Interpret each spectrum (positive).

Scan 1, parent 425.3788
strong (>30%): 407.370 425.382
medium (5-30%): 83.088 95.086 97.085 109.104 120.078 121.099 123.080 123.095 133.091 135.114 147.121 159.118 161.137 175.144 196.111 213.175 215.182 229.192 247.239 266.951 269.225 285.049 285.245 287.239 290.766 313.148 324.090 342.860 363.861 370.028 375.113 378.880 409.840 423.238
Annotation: Fragments with one fitting formula: 159.118 C12H15+, 123.080 C8H11O+, 95.086 C7H11+. Retention time: 9.7 min.

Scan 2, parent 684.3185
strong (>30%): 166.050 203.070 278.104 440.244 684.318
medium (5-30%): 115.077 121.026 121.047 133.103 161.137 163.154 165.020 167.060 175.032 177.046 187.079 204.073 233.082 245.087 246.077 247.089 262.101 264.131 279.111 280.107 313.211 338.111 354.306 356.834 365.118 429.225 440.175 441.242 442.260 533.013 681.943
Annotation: Unknown. Retention time: 10.1 min.

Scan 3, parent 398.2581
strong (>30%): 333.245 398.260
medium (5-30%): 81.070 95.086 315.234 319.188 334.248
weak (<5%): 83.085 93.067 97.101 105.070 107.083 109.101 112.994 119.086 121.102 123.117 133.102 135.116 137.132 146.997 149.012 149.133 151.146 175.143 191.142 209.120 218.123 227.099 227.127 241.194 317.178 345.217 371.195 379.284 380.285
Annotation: Fragments with one fitting formula: 149.133 C11H17+, 123.117 C9H15+, 109.101 C8H13+, 105.070 C8H9+, 97.101 C7H13+, 95.086 C7H11+, 81.070 C6H9+. Retention time: 9.5 min.

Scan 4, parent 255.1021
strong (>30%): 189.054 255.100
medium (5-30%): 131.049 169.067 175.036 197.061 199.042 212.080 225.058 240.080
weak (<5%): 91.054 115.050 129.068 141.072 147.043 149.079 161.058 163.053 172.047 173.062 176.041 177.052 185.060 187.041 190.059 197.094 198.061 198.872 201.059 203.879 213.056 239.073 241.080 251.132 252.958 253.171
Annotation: Fragments with one fitting formula: 131.049 C9H7O+, 91.054 C7H7+. Retention time: 10.0 min.

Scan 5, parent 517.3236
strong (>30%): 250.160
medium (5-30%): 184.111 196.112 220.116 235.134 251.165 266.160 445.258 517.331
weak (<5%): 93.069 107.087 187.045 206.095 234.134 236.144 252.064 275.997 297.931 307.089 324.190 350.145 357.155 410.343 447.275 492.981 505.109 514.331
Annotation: C36H41N2O+; most likely C36H40N2O as [M+H]+. No structure assigned. This scan alone may not settle the call. Retention time: 10.6 min.
Peak formulas, by exact mass: 93.069 C7H9+; 184.111 C13H14N+; 196.112 C14H14N+; 236.144 C17H18N+; 250.160 C18H20N+

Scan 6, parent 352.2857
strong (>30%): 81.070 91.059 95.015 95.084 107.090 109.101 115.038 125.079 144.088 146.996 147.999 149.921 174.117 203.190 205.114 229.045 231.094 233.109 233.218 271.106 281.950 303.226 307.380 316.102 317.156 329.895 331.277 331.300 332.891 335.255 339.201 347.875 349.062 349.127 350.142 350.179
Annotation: Best ion formula, uncertain: C21H38NO3+. Some main peaks are unassigned, so the spectrum may be mixed. Retention time: 9.8 min.

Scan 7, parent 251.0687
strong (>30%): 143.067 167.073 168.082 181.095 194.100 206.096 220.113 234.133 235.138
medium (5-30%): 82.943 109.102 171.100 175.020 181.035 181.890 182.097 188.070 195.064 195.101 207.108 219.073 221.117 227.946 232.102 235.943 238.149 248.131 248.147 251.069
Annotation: Ion formula C14H12NaO3+; adduct and structure open. This ion alone may not settle the call. Some main peaks are unassigned, so the spectrum may be mixed. Retention time: 10.9 min.

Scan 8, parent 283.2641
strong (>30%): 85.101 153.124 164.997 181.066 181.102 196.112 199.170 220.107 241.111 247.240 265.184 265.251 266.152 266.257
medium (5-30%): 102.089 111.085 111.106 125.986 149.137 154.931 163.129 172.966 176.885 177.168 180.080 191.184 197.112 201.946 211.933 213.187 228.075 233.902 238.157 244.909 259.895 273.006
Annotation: Best ion formula, uncertain: C18H35O2+. Some main peaks are unassigned, so the spectrum may be mixed. Retention time: 10.3 min.

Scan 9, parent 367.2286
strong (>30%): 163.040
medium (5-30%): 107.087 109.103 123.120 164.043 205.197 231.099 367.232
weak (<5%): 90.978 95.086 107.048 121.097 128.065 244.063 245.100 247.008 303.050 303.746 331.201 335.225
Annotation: C24H31O3+; most likely C24H30O3 as [M+H]+. No structure assigned. Retention time: 10.1 min.
Peak formulas, by exact mass: 95.086 C7H11+; 107.087 C8H11+; 163.040 C9H7O3+; 367.232 C24H31O3+ precursor
Possible structures for C24H30O3 [M+H]+ (probability): Umbelliprenin, CC(C)=CCCC(C)=CCCC(C)=CCOc1ccc2ccc(=O)oc2c1 (0.10); CC(C)=CCCC(C)=CCCC(C)=CCOc1cccc2ccc(=O)oc12 (0.07); 6-farnesyloxycoumarin, CC(C)=CCCC(C)=CCCC(C)=CCOc1ccc2oc(=O)ccc2c1 (0.06); CC(C)=CCCC(C)=CCCC(C)=CCOc1cccc2oc(=O)ccc12 (0.03); other (0.74)

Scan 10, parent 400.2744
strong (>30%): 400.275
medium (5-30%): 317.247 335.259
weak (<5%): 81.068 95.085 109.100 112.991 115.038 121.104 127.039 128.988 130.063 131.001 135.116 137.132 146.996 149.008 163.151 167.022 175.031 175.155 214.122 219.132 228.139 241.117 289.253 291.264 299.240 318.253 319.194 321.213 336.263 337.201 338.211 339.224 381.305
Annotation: Fragments with one fitting formula: 127.039 C6H7O3+, 95.085 C7H11+. Retention time: 10.1 min.

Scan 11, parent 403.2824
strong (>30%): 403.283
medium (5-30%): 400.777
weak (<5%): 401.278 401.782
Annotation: Best ion formula, uncertain: C23H40NaO4+. This ion alone may not settle the call. Retention time: 10.1 min.

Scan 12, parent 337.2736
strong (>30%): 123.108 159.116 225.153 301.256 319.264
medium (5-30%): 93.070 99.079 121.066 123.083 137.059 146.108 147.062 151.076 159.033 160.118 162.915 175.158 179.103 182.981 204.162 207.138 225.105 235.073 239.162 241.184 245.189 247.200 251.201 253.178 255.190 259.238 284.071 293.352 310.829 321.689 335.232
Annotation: Best ion formula, uncertain: C21H37O3+. This scan alone may not settle the call. Retention time: 10.4 min.

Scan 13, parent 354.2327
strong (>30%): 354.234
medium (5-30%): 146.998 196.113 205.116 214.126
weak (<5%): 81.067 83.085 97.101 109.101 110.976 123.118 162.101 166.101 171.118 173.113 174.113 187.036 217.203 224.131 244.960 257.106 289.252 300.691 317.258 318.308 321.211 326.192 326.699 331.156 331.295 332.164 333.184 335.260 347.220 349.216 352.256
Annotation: Fragments with one fitting formula: 97.101 C7H13+. Retention time: 9.7 min.

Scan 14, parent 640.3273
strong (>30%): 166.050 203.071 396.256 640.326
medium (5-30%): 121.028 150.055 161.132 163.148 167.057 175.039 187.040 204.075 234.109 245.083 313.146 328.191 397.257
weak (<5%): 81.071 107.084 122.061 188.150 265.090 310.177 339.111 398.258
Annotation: Fragments with one fitting formula: 167.057 C6H7N4O2+, 163.148 C12H19+, 121.028 C7H5O2+. Retention time: 9.4 min.

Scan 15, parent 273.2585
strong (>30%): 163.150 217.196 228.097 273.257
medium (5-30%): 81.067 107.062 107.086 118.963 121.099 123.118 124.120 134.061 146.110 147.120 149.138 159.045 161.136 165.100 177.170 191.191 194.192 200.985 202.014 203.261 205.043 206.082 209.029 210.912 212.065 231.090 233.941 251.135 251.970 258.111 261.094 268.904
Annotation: Best ion formula, uncertain: C20H33+. Some main peaks are unassigned, so the spectrum may be mixed. Retention time: 9.8 min.

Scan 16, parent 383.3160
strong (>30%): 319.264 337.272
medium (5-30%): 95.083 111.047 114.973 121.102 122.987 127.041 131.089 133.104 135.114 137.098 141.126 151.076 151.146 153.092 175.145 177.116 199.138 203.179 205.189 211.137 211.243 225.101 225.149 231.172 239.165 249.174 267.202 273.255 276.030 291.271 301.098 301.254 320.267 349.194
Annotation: Fragments with one fitting formula: 153.092 C9H13O2+, 151.076 C9H11O2+. Retention time: 10.8 min.

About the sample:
Sample origin: Citrus sinensis
Acquired on: maXis 4G
Preparation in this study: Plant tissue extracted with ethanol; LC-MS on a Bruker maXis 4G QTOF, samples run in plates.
Strain: Hamlin
Genotype: rootstock: Swingle
Material: Roots
Hlb disease rating: 3
Data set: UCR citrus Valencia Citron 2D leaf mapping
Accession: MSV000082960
